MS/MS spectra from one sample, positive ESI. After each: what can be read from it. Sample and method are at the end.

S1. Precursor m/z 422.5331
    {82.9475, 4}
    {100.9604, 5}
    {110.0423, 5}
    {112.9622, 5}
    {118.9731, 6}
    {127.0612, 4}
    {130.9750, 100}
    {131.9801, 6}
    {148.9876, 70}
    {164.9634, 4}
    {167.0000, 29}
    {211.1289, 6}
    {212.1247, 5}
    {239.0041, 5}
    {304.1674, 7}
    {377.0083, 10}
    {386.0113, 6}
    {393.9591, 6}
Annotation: Reads as inorganic or metal-containing ion. It comes off at 0.7 min.

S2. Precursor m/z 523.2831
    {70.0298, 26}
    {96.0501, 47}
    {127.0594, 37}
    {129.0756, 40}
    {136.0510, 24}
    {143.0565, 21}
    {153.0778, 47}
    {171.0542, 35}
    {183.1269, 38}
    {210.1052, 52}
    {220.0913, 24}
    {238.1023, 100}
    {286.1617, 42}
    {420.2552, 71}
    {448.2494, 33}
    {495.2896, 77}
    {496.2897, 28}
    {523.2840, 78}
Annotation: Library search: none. No formula scored well. Losses from the precursor: C2H5NO2 to 448.2494. It comes off at 2.3 min.

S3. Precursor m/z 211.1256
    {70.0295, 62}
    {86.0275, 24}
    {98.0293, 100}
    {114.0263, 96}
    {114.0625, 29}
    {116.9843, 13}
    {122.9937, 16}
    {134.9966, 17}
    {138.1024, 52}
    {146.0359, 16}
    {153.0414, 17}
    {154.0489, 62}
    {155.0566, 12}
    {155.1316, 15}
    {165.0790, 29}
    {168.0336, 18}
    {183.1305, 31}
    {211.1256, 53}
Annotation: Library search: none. No formula scored well. Losses from the precursor: CO to 183.1305. It comes off at 0.5 min.

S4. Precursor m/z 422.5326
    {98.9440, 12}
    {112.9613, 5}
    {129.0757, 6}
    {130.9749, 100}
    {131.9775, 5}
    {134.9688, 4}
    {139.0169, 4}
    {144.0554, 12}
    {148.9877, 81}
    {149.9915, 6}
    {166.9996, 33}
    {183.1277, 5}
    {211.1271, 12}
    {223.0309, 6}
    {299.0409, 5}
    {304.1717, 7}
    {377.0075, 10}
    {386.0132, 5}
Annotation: Reads as inorganic or metal-containing ion. It comes off at 1.4 min.

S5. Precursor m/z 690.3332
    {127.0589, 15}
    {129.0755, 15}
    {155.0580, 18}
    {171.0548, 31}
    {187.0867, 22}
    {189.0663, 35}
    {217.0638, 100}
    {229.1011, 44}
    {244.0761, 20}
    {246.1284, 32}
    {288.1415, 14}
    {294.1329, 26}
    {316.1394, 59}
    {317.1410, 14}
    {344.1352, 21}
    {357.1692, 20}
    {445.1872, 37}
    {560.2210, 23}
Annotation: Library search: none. No formula scored well. It comes off at 2.6 min.

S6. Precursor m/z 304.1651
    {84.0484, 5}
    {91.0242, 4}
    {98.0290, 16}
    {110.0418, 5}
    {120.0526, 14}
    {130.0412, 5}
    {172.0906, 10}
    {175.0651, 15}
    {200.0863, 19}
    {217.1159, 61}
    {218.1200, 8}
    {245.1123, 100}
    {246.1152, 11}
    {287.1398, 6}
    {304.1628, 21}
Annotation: Likely magnesium adduct ion: MgC14H29O3Cl+. It comes off at 1.0 min.

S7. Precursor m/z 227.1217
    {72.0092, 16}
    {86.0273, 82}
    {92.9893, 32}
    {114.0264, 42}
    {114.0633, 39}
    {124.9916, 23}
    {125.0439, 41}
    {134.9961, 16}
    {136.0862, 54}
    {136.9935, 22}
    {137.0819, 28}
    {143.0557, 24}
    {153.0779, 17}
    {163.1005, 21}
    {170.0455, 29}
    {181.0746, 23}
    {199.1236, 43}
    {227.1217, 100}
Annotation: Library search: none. No formula scored well. It comes off at 2.1 min.

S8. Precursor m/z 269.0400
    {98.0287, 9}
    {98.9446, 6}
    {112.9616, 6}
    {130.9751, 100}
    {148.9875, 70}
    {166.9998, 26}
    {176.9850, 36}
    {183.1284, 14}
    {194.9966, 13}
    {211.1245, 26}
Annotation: Reads as inorganic or metal-containing ion. It comes off at 1.1 min.

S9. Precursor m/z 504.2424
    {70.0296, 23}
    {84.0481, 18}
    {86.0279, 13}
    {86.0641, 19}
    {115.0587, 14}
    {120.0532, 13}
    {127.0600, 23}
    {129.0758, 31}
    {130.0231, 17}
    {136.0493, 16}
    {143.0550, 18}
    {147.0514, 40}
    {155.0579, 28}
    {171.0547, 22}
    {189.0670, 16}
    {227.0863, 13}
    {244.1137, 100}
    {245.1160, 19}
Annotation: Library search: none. No formula scored well. It comes off at 2.6 min.

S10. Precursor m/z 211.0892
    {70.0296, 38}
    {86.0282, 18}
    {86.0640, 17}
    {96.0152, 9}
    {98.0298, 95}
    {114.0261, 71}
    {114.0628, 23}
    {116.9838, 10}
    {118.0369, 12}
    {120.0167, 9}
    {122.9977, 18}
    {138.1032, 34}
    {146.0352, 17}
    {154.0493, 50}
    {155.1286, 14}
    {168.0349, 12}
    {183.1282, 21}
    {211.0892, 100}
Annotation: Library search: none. No formula scored well. It comes off at 0.5 min.

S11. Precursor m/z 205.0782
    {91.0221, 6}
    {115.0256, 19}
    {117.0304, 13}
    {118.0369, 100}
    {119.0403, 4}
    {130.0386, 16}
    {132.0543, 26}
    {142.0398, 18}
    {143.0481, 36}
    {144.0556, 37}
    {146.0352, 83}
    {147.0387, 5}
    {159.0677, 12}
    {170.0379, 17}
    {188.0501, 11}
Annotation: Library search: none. No formula scored well. Losses from the precursor: NH3 to 188.0501. It comes off at 0.9 min.

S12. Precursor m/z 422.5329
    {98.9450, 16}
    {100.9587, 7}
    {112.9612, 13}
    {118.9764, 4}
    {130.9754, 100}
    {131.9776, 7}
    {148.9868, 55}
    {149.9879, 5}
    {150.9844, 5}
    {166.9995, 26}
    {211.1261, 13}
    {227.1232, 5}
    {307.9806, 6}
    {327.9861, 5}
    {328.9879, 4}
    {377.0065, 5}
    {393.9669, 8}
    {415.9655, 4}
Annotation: Reads as inorganic or metal-containing ion. It comes off at 1.9 min.

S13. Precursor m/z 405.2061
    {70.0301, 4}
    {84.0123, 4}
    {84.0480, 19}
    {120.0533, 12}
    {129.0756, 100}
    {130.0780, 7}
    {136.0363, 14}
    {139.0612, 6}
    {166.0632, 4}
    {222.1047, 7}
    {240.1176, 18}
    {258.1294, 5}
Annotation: Likely magnesium adduct ion: MgC14H34N2O8Na+. It comes off at 2.4 min.

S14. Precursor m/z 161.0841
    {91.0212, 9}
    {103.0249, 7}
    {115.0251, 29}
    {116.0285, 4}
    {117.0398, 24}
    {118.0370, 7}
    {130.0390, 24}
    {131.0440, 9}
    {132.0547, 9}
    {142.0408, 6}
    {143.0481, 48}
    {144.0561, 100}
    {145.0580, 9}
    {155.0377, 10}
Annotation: Likely calcium adduct ion: CaC6H17O2+. It comes off at 1.4 min.

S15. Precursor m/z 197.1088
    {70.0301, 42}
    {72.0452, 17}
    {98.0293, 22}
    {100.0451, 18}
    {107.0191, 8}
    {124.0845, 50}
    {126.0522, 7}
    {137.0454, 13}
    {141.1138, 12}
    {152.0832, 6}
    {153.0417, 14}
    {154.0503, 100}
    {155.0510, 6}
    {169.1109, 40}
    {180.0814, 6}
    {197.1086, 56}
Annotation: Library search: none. No formula scored well. It comes off at 1.6 min.

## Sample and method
Sample origin: Staphylococcus sp.
Mass spectrometer: impact HD
Sample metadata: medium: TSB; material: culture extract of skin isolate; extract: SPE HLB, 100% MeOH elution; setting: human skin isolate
Data set: Human Skin Microbiome Isolates
